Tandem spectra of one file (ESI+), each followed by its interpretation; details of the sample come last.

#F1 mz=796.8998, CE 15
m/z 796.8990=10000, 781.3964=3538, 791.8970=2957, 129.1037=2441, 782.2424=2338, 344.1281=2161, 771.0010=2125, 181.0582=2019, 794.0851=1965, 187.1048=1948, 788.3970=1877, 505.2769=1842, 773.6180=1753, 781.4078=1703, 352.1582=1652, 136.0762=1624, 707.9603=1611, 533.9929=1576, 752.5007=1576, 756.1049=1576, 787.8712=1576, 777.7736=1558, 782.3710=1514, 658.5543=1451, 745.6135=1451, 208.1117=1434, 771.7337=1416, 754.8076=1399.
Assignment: Likely multiply charged ion. This ion alone may not settle the call. Confidence 0.90. The spectrum may be mixed. Elutes at 8.4 min.

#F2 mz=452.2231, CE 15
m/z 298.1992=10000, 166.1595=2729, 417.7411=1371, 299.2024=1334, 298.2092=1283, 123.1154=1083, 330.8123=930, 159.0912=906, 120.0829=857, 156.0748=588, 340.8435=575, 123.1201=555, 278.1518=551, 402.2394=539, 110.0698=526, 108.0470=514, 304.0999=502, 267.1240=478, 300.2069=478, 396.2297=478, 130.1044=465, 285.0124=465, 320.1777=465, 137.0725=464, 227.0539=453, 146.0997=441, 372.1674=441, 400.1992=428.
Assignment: [M+Na]+ of C21H35NO8, probably COC(=O)CCC(=O)OCCN1C(C)(C)CC(OC(=O)CCC(=O)OC)CC1(C)C. This ion alone may not settle the call. Confidence 0.73. Elutes at 9.2 min.
Fragment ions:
- 166.1595 C11H20N+
- 267.1240 C14H19O5+
- 298.1992 C14H29NNaO4+
- 304.0999 C10H19NNaO8+
- 372.1674 C17H26NO8+

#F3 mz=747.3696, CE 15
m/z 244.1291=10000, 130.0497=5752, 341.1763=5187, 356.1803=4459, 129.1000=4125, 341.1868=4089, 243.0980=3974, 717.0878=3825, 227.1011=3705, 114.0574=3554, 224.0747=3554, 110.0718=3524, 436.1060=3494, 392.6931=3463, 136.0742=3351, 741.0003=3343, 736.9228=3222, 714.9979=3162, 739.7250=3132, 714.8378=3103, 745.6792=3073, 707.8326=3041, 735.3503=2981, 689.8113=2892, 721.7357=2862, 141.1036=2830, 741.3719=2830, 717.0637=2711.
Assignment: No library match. Formula: undetermined. Low-mass fragments fit 130.0497 C5H8NO3+. The spectrum may be mixed. Elutes at 8.6 min.

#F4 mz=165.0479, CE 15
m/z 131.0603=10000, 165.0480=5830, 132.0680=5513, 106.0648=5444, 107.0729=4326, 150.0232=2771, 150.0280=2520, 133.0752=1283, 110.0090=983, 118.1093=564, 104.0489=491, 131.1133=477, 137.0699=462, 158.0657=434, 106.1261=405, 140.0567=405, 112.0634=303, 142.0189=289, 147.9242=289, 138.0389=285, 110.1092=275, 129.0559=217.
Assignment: C8H9N2S+; most likely C8H8N2S as [M+H]+. No structure assigned. Likely class: Benzimidazoles. Confidence 0.75. Elutes at 8.6 min.
Ranked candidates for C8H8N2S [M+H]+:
- 4-methyl-1,3-dihydrobenzimidazole-2-thione, Cc1cccc2[nH]c(=S)[nH]c12, p=0.34
- 5-methyl-1,3-dihydrobenzimidazole-2-thione, Cc1ccc2[nH]c(=S)[nH]c2c1, p=0.23
- 5-methyl-1,2-dihydroindazole-3-thione, Cc1ccc2[nH][nH]c(=S)c2c1, p=0.03
- none of these, p=0.40
Fragment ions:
- 104.0489 C7H6N+
- 106.0648 C7H8N+
- 107.0729 C7H9N+•
- 131.0603 C8H7N2+
- 132.0680 C8H8N2+•
- 133.0752 C8H9N2+
- 165.0480 precursor

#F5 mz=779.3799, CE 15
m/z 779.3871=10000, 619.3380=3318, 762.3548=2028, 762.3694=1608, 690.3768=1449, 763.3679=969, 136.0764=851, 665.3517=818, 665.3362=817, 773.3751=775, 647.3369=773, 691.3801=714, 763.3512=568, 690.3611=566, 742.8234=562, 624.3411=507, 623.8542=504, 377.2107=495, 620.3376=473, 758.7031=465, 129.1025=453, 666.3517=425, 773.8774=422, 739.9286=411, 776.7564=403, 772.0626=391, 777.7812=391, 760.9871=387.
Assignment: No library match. Formula: undetermined. Mass differences fit NH3 to 762.3548. Low-mass fragments fit 136.0764 C8H10NO+, 129.1025 C6H13N2O+. Commonly read as 136.0764 (tyrosine immonium), though other structures fit. The spectrum may be mixed. Elutes at 8.8 min.

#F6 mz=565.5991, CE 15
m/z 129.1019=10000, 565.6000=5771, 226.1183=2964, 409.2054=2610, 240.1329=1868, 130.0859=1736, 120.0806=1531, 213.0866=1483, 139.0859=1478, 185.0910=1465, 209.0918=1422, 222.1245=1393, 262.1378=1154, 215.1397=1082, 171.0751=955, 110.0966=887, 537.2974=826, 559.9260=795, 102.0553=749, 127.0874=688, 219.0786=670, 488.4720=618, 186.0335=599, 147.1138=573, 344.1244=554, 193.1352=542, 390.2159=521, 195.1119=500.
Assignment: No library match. Ranked ion formulas (unconfirmed): C37H77N2O+ 0.08. Low-mass fragments fit 127.0874 C6H11N2O+, 120.0806 C8H10N+, 110.0966 C7H12N+, 102.0553 C4H8NO2+. Commonly read as 120.0806 (phenylalanine immonium), though other structures fit. The spectrum may be mixed. Elutes at 8.7 min.

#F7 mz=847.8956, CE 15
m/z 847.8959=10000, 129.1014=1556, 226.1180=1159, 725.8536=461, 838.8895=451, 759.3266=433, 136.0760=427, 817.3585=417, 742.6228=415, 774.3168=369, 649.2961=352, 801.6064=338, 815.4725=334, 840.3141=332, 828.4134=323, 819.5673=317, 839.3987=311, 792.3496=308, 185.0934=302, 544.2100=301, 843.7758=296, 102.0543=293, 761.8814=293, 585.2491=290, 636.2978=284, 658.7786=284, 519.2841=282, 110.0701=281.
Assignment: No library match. Formula: undetermined. Low-mass fragments fit 136.0760 C8H10NO+, 102.0543 C4H8NO2+. Commonly read as 136.0760 (tyrosine immonium), though other structures fit. The spectrum may be mixed. Elutes at 8.7 min.

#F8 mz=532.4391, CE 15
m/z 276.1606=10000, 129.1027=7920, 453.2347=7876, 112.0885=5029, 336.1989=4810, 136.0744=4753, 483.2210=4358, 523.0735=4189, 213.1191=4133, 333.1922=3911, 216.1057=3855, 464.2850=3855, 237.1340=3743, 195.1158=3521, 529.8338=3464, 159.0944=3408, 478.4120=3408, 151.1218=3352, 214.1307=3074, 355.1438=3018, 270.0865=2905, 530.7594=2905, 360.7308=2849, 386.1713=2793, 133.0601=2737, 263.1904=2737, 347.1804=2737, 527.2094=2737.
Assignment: Likely multiply charged ion. This ion alone may not settle the call. Confidence 0.90. The spectrum may be mixed. Elutes at 8.9 min.

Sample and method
Acquired on: Waters SYNAPT G2-S
